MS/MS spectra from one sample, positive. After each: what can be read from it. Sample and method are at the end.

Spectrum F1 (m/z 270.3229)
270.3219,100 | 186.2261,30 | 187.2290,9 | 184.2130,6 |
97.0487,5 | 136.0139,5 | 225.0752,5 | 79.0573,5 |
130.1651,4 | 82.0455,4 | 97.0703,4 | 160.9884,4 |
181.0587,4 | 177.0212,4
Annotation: Unknown. Eluted at 258 s.

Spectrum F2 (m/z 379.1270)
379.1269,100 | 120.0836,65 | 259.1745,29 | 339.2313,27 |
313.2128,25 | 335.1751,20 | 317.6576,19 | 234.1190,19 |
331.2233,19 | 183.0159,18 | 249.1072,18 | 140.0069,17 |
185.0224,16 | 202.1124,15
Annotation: No confident match or formula. Eluted at 267 s.

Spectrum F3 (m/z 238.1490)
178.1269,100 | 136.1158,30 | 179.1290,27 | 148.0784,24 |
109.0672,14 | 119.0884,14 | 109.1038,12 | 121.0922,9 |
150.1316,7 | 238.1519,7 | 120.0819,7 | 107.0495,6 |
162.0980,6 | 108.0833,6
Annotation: Losses from the precursor: C2H4O2 to 178.1269. Eluted at 303 s.

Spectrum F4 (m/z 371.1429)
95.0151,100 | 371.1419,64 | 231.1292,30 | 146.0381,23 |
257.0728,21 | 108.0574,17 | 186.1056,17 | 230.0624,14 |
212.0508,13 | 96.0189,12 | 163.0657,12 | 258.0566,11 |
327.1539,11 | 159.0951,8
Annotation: Candidate ion formulas, none certain: C20H23N2O3S+, score 0.26. Losses from the precursor: CO2 to 327.1539. Eluted at 286 s.

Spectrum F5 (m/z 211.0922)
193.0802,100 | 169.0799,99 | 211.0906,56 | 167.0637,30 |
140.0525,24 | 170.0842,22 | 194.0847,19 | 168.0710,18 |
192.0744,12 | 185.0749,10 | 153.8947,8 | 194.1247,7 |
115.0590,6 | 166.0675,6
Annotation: Candidate ion formulas, none certain: C10H15N2OS+, score 0.49. Losses from the precursor: H2O to 193.0802. Eluted at 297 s.

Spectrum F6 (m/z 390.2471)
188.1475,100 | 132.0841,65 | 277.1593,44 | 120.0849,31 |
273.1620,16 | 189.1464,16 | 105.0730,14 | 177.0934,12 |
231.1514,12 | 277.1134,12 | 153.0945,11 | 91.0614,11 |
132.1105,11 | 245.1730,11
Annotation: Candidate ion formulas, none certain: C23H36NO2S+, score 0.14. Eluted at 272 s.

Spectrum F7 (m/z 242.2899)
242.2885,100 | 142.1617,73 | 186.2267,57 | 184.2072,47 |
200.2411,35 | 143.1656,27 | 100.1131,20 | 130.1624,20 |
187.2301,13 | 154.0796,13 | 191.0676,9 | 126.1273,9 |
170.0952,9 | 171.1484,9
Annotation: Losses from the precursor: C4H8 to 186.2267. Eluted at 284 s.

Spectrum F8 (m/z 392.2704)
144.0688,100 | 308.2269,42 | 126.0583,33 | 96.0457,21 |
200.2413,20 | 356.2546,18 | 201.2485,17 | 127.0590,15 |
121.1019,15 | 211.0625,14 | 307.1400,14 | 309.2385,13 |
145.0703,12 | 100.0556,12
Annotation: By mass alone: 121.1019 C9H13+. Eluted at 301 s.

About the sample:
Source given for the study: environmental samples
MS platform: maXis
Preparation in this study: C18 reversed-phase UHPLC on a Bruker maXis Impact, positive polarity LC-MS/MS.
Material: bacterial isolate
Setting: cave
Title: Cave Bacteria Metabolic Profiling
Keywords: Cave Bacteria
